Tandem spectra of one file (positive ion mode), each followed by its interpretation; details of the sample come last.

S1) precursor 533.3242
strong (>30%): 126.0214 [C2H8NO3S+] 462.2654 [C26H40NO4S+ (H9NO3 lost)] 480.2783 [C26H42NO5S+ (2 H2O + NH3 lost)] 498.2875 [C26H44NO6S+ (H2O + NH3 lost)]
medium (5-30%): 147.1171 [C11H15+] 159.1182 161.1341 175.1117 [C12H15O+] 185.1308 199.1454 208.0658 [C10H12N2OS+•] 309.2587 355.2609 [C24H35O2+ (C2H14N2O5S lost)] 356.2635 480.2276 481.2816 482.2825 499.2867 516.2953 [C26H46NO7S+ (NH3 lost)] 520.2666 530.2526 531.2772
-> Ion C26H49N2O7S+, likely [M+NH4]+ of C26H45NO7S; structure open. Class: Steroids and steroid derivatives. RT = 4.0 min

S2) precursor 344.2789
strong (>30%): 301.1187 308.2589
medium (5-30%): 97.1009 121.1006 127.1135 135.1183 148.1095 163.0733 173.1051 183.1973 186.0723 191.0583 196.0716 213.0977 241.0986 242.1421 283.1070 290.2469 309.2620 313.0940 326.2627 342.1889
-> Ion formula C19H38NO4+; adduct and structure open. Much of the strong signal is not assigned to this ion. RT = 4.0 min

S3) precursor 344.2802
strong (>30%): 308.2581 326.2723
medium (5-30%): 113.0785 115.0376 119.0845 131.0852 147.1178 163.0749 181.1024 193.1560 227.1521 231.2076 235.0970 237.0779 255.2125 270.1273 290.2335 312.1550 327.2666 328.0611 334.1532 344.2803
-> Ion formula probably C19H38NO4+. RT = 4.1 min

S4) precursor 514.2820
strong (>30%): 126.0217 [C2H8NO3S+] 353.2458 [C24H33O2+ (C2H11NO5S lost)] 478.2646 496.2739 [C26H42NO6S+ (H2O lost)] 514.2867 [C26H44NO7S+ (precursor)]
medium (5-30%): 145.1018 [C11H13+] 157.0993 159.1128 208.0619 209.1400 223.1502 [C14H23S+] 227.1448 [C13H23OS+] 228.1503 282.2016 317.2216 335.2337 352.1637 460.2527 [C26H38NO4S+ (3 H2O lost)] 462.2702 477.2517 479.2644 497.2763
-> Ion C26H44NO7S+, likely [M+H]+ of C26H43NO7S; structure open. RT = 4.1 min.
Candidates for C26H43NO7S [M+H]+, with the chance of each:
- CC(CCC(=O)NCCS(=O)(=O)O)C1CCC2C3C(=O)C(O)C4CC(O)CCC4(C)C3CCC12C (in silico) 0.11
- 7-oxo-taurodeoxycholate, CC(CCC(=O)NCCS(=O)(=O)O)C1CCC2C3C(=O)CC4CC(O)CCC4(C)C3CC(O)C12C 0.09
- something else 0.80

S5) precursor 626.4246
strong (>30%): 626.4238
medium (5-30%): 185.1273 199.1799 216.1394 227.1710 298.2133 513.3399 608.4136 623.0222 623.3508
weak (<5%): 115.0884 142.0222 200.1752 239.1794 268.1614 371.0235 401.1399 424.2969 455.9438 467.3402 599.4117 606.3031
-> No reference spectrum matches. No confident formula. Mass differences fit H2O to 608.4136, HCN to 599.4117. RT = 4.1 min

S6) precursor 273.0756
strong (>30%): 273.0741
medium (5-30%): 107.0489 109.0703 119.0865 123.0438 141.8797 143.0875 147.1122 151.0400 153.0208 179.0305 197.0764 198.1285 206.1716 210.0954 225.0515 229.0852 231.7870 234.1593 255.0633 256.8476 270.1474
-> Ion formula C15H13O5+; adduct and structure open. RT = 4.1 min

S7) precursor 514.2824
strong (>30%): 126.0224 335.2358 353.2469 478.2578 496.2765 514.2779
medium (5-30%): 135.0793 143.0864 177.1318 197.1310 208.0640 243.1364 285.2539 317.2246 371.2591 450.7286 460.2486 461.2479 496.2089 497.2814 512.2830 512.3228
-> Ion C26H44NO7S+, likely [M+H]+ of C26H43NO7S; structure open. RT = 4.1 min

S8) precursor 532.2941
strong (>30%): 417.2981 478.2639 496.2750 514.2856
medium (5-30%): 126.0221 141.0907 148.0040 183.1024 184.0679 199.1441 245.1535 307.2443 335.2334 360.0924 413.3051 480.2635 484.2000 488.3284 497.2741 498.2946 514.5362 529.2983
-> Ion formula probably C26H46NO8S+. Another ion of the same compound would help confirm this. RT = 4.1 min

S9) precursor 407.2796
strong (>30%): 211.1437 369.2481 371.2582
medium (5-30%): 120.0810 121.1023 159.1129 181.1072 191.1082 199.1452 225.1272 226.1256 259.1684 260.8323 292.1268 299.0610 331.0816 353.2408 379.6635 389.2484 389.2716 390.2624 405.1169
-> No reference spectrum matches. No confident formula. Mass differences fit 2 H2O to 371.2582. Small ions: 120.0810 C8H10N+. RT = 4.1 min

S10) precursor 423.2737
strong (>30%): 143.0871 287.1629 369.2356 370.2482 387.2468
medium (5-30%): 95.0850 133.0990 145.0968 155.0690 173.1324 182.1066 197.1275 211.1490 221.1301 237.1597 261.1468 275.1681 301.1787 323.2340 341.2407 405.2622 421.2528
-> Ion formula C24H39O6+; adduct and structure open. Much of the strong signal is not assigned to this ion. RT = 4.2 min

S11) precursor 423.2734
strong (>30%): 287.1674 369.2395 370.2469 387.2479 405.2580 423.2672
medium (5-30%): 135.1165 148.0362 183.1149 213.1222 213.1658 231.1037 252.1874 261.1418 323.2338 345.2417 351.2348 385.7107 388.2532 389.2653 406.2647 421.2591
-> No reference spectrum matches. No confident formula. Small ions: 135.1165 C10H15+. RT = 4.2 min

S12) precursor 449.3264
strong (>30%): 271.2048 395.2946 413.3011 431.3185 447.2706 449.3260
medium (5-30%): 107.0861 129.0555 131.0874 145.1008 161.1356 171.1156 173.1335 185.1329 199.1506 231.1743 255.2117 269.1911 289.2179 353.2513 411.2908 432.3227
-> Ion formula C27H45O5+; adduct and structure open. RT = 4.2 min

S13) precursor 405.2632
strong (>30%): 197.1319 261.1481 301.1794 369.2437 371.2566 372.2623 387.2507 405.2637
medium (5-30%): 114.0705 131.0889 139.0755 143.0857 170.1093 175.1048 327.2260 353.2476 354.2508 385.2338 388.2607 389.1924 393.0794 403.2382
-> Ion formula C24H37O5+; adduct and structure open. RT = 4.2 min

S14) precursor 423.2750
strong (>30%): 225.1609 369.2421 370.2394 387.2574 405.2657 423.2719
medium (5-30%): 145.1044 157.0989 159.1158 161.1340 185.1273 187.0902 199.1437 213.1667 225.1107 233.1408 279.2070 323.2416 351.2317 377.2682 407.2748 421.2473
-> Ion formula probably C24H39O6+. RT = 4.2 min

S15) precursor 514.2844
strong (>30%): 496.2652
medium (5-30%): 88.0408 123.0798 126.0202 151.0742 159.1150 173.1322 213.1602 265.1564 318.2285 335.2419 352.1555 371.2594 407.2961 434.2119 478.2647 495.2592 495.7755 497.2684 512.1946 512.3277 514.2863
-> Ion formula C26H44NO7S+; adduct and structure open. A better scan would help confirm this. Much of the strong signal is not assigned to this ion. RT = 4.2 min

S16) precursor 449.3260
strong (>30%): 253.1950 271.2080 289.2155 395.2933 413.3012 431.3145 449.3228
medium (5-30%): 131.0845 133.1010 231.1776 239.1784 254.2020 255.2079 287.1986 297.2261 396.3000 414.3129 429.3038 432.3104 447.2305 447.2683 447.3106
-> Ion formula C27H45O5+; adduct and structure open. RT = 4.2 min

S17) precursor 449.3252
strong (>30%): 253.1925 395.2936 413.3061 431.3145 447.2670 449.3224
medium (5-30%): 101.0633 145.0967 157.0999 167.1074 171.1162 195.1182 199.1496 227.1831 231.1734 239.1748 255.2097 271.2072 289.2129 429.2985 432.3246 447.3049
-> Ion formula C27H45O5+; adduct and structure open. RT = 4.2 min

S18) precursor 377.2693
strong (>30%): 341.2468 [C23H33O2+ (2 H2O lost)] 342.2490 359.2574 [C23H35O3+ (H2O lost)]
medium (5-30%): 95.0886 119.0836 145.1019 173.1310 199.1464 201.1611 213.1632 [C16H21+ (C7H16O4 lost)] 279.2137 280.2113 287.1959 323.2361 [C23H31O+ (3 H2O lost)] 357.2372 360.2666 [C23H36O3+•]
weak (<5%): 121.0965 133.1034 159.1149 176.1581 189.1569 342.2100
-> Ion C23H37O4+, likely [M+H]+ of C23H36O4; structure open. RT = 4.2 min

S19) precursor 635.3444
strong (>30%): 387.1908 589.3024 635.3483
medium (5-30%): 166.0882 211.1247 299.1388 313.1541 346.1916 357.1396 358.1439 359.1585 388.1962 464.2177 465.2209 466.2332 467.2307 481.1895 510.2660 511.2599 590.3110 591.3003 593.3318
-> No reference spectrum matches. No confident formula. Mass differences fit C2H2O to 593.3318, C2H6O to 589.3024. RT = 4.2 min

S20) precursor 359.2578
strong (>30%): 341.2477 [C23H33O2+ (H2O lost)] 359.2580 [C23H35O3+ (precursor)]
medium (5-30%): 145.0992 159.1152 171.1149 185.1294 199.1459 323.2416 342.2482
weak (<5%): 97.0682 105.0693 [C8H9+] 121.0999 133.1038 135.1154 147.1143 160.1218 161.1307 163.0793 187.1464 213.1611 259.1653 275.1978
-> Ion C23H35O3+, likely [M+H]+ of C23H34O3; structure open. A better scan would help confirm this. RT = 4.2 min.
Candidates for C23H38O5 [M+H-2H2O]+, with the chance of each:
- Norcholic acid, CC(CC(=O)O)C1CCC2C3C(O)CC4CC(O)CCC4(C)C3CC(O)C12C 0.12
- something else 0.88

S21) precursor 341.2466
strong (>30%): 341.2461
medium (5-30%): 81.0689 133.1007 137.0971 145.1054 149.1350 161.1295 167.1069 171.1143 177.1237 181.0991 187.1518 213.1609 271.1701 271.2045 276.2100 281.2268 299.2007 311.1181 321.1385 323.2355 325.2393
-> Ion formula probably C23H33O2+. RT = 4.2 min

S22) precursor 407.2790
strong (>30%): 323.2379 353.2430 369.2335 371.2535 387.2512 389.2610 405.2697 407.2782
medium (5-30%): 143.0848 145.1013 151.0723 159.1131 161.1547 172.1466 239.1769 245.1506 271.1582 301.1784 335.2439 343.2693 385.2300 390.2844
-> Ion formula probably C24H39O5+. Much of the strong signal is not assigned to this ion. RT = 4.3 min

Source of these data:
Organism: Mus musculus
Instrument: maXis
This injection: health: autism spectrum disorder model
Project: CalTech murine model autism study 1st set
